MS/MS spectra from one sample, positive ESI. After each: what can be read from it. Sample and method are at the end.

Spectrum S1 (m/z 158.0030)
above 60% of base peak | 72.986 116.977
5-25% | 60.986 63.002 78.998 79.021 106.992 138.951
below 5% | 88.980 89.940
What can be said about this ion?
Likely inorganic or metal-containing ion. Estimated probability 0.80. Retention 29.9 min.

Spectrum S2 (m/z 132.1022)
above 60% of base peak | 86.096 [C5H12N+ (CH2O2 lost)]
5-25% | 46.986 62.982 77.039 78.977 89.983 90.988 108.987 108.997 118.983
Which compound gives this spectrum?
Best ion formula, uncertain: C6H14NO2+. Estimated probability 0.76. Retention 30.0 min.
Candidates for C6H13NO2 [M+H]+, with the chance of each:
  Isoleucine, CCC(C)C(N)C(=O)O 0.08
  Leucine, CC(C)CC(N)C(=O)O 0.03
  other 0.89

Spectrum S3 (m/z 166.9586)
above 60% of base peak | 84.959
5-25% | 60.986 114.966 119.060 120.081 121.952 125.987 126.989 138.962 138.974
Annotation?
Likely inorganic or metal-containing ion. Estimated probability 0.80. Retention 29.8 min.

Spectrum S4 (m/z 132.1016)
above 60% of base peak | 86.096 [C5H12N+ (CH2O2 lost)]
5-25% | 60.054 62.982 88.995 91.056 99.003 118.982
What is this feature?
Tentatively Leucine, CC(C)CC(N)C(=O)O or a related isomer (C6H13NO2, [M+H]+). Estimated probability 0.52. Retention 29.8 min.
Candidates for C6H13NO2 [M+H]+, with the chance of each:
  Leucine, CC(C)CC(N)C(=O)O 0.52
  Isoleucine, CCC(C)C(N)C(=O)O 0.05
  other 0.43

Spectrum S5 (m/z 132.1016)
above 60% of base peak | 86.096 [C5H12N+ (CH2O2 lost)]
5-25% | 69.070 [C5H9+ (CH5NO2 lost)] 70.064
below 5% | 80.993 90.903 90.985
Identity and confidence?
Tentatively Leucine, CC(C)CC(N)C(=O)O or a related isomer (C6H13NO2, [M+H]+). A better scan would help confirm this. Estimated probability 0.55. Retention 30.0 min.
Candidates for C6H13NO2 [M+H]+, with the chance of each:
  Leucine, CC(C)CC(N)C(=O)O 0.55
  Isoleucine, CCC(C)C(N)C(=O)O 0.10
  other 0.35

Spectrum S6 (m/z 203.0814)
above 60% of base peak | 185.071 [C11H9N2O+ (H2O lost)]
25-60% | 203.082 [C11H11N2O2+ (precursor)]
5-25% | 77.038 [C6H5+ phenyl] 88.980 103.054 [C8H7+] 117.054 130.066 [C9H8N+ (C2H3NO2 lost)] 131.044 157.073 186.073
Identity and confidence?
Likely Vasicinone, O=c1c2ccccc2nc2n1CCC2O (C11H10N2O2, [M+H]+). A better scan would help confirm this. Estimated probability 0.83. Retention 29.7 min.
Candidates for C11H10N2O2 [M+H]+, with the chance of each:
  Vasicinone, O=c1c2ccccc2nc2n1CCC2O 0.83
  other 0.17

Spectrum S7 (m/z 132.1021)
above 60% of base peak | 86.096 [C5H12N+ (CH2O2 lost)]
5-25% | 56.049 [C3H6N+ (C3H8O2 lost)] 69.070 [C5H9+ (CH5NO2 lost)] 79.054 [C6H7+ (2 H2O + NH3 lost)] 80.992 88.018 90.987 118.983 132.103 [C6H14NO2+ (precursor)]
below 5% | 108.986
Best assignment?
Tentatively Leucine, CC(C)CC(N)C(=O)O or a related isomer (C6H13NO2, [M+H]+). Likely class: Carboxylic acids and derivatives. A better scan would help confirm this. Estimated probability 0.58. Retention 29.5 min.
Candidates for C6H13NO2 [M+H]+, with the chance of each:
  Leucine, CC(C)CC(N)C(=O)O 0.58
  Isoleucine, CCC(C)C(N)C(=O)O 0.11
  other 0.31

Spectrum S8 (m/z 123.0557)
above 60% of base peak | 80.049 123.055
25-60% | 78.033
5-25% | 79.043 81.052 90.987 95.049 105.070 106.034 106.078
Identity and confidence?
The ion is C6H7N2O+. A better scan would help confirm this. Retention 29.6 min.

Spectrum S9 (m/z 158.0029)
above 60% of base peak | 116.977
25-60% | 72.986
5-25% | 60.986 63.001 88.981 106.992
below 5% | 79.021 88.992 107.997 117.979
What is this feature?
Likely inorganic or metal-containing ion. Estimated probability 0.80. Retention 29.6 min.

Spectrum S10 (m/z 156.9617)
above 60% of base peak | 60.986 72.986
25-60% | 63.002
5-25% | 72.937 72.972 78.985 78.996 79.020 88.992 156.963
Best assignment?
Unassigned. Retention 29.7 min.

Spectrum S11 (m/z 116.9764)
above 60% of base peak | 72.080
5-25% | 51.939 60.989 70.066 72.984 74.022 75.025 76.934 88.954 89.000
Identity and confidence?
Not annotated. Retention 29.7 min.

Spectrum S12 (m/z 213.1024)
above 60% of base peak | 169.076 [C11H9N2+ (C2H4O lost)] 198.079 [C12H10N2O+•] 213.103 [C13H13N2O+ (precursor)]
5-25% | 84.958 84.969 97.957 129.056 [C9H7N+•] 143.060 [C9H7N2+ (C4H6O lost)] 150.963 179.932
Best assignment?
C13H13N2O+; most likely C13H12N2O as [M+H]+. No structure assigned. Estimated probability 0.76. Retention 29.8 min.
Candidates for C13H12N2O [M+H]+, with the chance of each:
  7-methoxy-1-methyl-2H-pyrido[3,4-b]indole, COc1ccc2c3cc[nH]c(C)c-3nc2c1 0.13
  6-Methoxyharman, COc1ccc2[nH]c3c(C)nccc3c2c1 0.13
  Harmine, COc1ccc2c(c1)[nH]c1c(C)nccc12 0.10
  7-methoxy-1-methyl-5H-pyrido[4,3-b]indole, COc1ccc2c(c1)[nH]c1ccnc(C)c12 0.07
  other 0.57

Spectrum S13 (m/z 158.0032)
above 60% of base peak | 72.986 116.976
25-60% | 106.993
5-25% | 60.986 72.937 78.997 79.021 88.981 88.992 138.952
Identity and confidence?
Likely inorganic or metal-containing ion. Estimated probability 0.80. Retention 29.7 min.

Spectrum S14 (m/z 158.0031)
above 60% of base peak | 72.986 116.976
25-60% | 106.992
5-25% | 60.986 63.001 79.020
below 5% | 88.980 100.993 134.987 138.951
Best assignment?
Likely inorganic or metal-containing ion. Estimated probability 0.80. Retention 29.7 min.

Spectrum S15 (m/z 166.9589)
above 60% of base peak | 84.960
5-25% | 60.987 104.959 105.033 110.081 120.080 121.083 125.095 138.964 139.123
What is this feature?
Likely inorganic or metal-containing ion. Estimated probability 0.80. Retention 29.9 min.

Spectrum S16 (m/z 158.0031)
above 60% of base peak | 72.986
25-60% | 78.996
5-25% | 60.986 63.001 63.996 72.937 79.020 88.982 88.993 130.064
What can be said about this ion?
Likely inorganic or metal-containing ion. A better scan would help confirm this. Estimated probability 0.78. Retention 29.9 min.

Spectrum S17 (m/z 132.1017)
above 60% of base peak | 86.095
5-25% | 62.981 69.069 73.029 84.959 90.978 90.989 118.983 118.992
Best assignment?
The ion is C6H14NO2+. A better scan would help confirm this. Retention 29.7 min.

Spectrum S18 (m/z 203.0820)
above 60% of base peak | 185.071 [C11H9N2O+ (H2O lost)]
25-60% | 77.038 [C6H5+] 203.084
5-25% | 90.046 92.052 105.031 128.048 132.988 134.957 186.075
What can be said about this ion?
Tentatively Vasicinone, O=c1c2ccccc2nc2n1CCC2O (C11H10N2O2, [M+H]+). Estimated probability 0.58. Retention 29.7 min.
Candidates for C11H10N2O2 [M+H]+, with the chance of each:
  Vasicinone, O=c1c2ccccc2nc2n1CCC2O 0.58
  other 0.42

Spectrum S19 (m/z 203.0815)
above 60% of base peak | 185.072 [C11H9N2O+ (H2O lost)]
25-60% | 203.082 [C11H11N2O2+ (precursor)]
5-25% | 77.038 [C6H5+] 90.044 130.065 [C9H8N+ (C2H3NO2 lost)] 131.044 140.048 166.960 184.063 [C11H8N2O+•] 186.076
What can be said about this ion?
Tentatively Vasicinone, O=c1c2ccccc2nc2n1CCC2O (C11H10N2O2, [M+H]+). Estimated probability 0.58. Retention 29.9 min.
Candidates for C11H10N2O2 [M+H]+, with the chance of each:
  Vasicinone, O=c1c2ccccc2nc2n1CCC2O 0.58
  other 0.42

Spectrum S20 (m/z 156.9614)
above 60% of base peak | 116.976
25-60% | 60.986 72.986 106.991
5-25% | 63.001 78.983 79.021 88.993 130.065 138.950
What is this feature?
Mass differences fit H2O to 138.950. Retention 29.9 min.

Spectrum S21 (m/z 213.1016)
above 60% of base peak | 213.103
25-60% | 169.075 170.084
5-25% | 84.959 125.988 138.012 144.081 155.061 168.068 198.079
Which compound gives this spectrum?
Tentatively Harmine, COc1ccc2c(c1)[nH]c1c(C)nccc12 or a related isomer (C13H12N2O, [M+H]+). Retention 29.6 min.

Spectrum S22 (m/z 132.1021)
above 60% of base peak | 86.096 [C5H12N+ (CH2O2 lost)]
5-25% | 46.987 60.986 69.069 71.928 85.028 88.012 90.977 90.988 95.017
What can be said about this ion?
C6H14NO2+; most likely C6H13NO2 as [M+H]+. No structure assigned. Estimated probability 0.88. Retention 29.8 min.
Candidates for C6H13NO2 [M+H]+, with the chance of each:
  Leucine, CC(C)CC(N)C(=O)O 0.16
  Isoleucine, CCC(C)C(N)C(=O)O 0.09
  Norleucine, CCCCC(N)C(=O)O 0.07
  other 0.68

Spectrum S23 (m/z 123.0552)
above 60% of base peak | 123.056 [C6H7N2O+ (precursor)]
25-60% | 53.039 [C4H5+ (C2H2N2O lost)] 80.050 [C5H6N+ (HNCO lost)]
5-25% | 77.039 78.035 79.053 80.982 96.043 [C5H6NO+ (HCN lost)] 105.069 106.006
Best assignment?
Likely Nicotinamide, NC(=O)c1cccnc1 (C6H6N2O, [M+H]+). A better scan would help confirm this. Estimated probability 0.84. Retention 29.6 min.
Candidates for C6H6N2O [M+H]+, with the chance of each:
  Nicotinamide, NC(=O)c1cccnc1 0.84
  other 0.16

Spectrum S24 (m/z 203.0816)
above 60% of base peak | 185.070 [C11H9N2O+ (H2O lost)] 203.080 [C11H11N2O2+ (precursor)]
5-25% | 77.037 115.052 130.040 130.064 148.957 167.964 176.050 186.074
Best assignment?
Likely Vasicinone, O=c1c2ccccc2nc2n1CCC2O (C11H10N2O2, [M+H]+). Likely class: Diazanaphthalenes. A better scan would help confirm this. Estimated probability 0.82. Retention 29.9 min.
Candidates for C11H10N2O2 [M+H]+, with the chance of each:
  Vasicinone, O=c1c2ccccc2nc2n1CCC2O 0.82
  other 0.18

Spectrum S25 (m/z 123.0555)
above 60% of base peak | 80.049 [C5H6N+ (HNCO lost)] 123.055 [C6H7N2O+ (precursor)]
5-25% | 53.038 [C4H5+ (C2H2N2O lost)] 78.033 78.040 79.041 79.054 81.051 105.071 106.028 [C6H4NO+ (NH3 lost)]
Best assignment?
Likely Nicotinamide, NC(=O)c1cccnc1 (C6H6N2O, [M+H]+). Likely class: Pyridines and derivatives. A better scan would help confirm this. Estimated probability 0.81. Retention 29.8 min.
Candidates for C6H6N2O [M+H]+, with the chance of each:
  Nicotinamide, NC(=O)c1cccnc1 0.81
  other 0.19

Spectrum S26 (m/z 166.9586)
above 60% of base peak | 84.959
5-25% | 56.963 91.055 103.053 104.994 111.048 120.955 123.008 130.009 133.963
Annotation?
Likely inorganic or metal-containing ion. A better scan would help confirm this. Estimated probability 0.78. Retention 29.6 min.

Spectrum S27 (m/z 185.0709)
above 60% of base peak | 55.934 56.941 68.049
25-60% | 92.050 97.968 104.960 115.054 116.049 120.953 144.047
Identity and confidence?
The ion is C11H9N2O+. Another ion of the same compound would help confirm this. Some main peaks are unassigned, so the spectrum may be mixed. Retention 29.9 min.

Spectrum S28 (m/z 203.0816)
above 60% of base peak | 185.072 [C11H9N2O+ (H2O lost)]
25-60% | 130.041 [C9H6O+•]
5-25% | 77.038 [C6H5+] 105.039 115.053 [C9H7+ (C2H4N2O2 lost)] 138.965 140.047 186.073 186.088 203.081 [C11H11N2O2+ (precursor)]
What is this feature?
Tentatively Vasicinone, O=c1c2ccccc2nc2n1CCC2O (C11H10N2O2, [M+H]+). Likely class: Diazanaphthalenes. Estimated probability 0.58. Retention 29.7 min.
Candidates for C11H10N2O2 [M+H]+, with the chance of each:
  Vasicinone, O=c1c2ccccc2nc2n1CCC2O 0.58
  other 0.42

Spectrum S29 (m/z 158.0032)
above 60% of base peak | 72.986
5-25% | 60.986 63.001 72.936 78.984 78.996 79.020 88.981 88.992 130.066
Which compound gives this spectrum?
Likely inorganic or metal-containing ion. A better scan would help confirm this. Estimated probability 0.78. Retention 29.9 min.

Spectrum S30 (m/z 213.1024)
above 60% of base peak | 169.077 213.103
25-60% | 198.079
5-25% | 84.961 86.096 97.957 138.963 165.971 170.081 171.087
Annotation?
C13H13N2O+; most likely C13H12N2O as [M+H]+. No structure assigned. Retention 29.6 min.

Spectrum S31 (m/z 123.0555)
above 60% of base peak | 80.049 [C5H6N+ (HNCO lost)] 123.055 [C6H7N2O+ (precursor)]
5-25% | 51.022 53.013 [C2HN2+ (C4H6O lost)] 77.038 78.033 79.043 [C5H5N+•] 80.982 87.980 105.070
Annotation?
Likely Nicotinamide, NC(=O)c1cccnc1 (C6H6N2O, [M+H]+). Likely class: Pyridines and derivatives. A better scan would help confirm this. Estimated probability 0.86. Retention 29.8 min.
Candidates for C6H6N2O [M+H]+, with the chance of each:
  Nicotinamide, NC(=O)c1cccnc1 0.86
  other 0.14

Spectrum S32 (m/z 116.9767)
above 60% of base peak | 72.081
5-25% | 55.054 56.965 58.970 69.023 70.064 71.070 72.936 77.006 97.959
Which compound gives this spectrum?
Not annotated. Retention 29.7 min.

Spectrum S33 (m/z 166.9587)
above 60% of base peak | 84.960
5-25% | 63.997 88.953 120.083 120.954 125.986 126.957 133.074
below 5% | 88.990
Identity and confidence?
Likely inorganic or metal-containing ion. Estimated probability 0.80. Retention 29.9 min.

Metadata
Organism or sample type: Pseudomonas aeruginosa
Acquired on: timsTOF Pro
Study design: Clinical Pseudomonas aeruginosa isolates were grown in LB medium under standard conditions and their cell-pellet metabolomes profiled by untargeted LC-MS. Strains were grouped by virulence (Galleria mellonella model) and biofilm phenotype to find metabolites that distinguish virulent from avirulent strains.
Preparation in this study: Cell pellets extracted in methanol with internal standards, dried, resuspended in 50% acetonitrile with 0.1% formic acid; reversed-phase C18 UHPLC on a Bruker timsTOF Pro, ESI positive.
This injection: time: grown to OD600 about 2; material: bacterial cell pellet; method: reversed-phase C18 LC-MS, ESI positive, timsTOF Pro; extract: methanol; strain: isolate ESP083; medium: LB medium
Data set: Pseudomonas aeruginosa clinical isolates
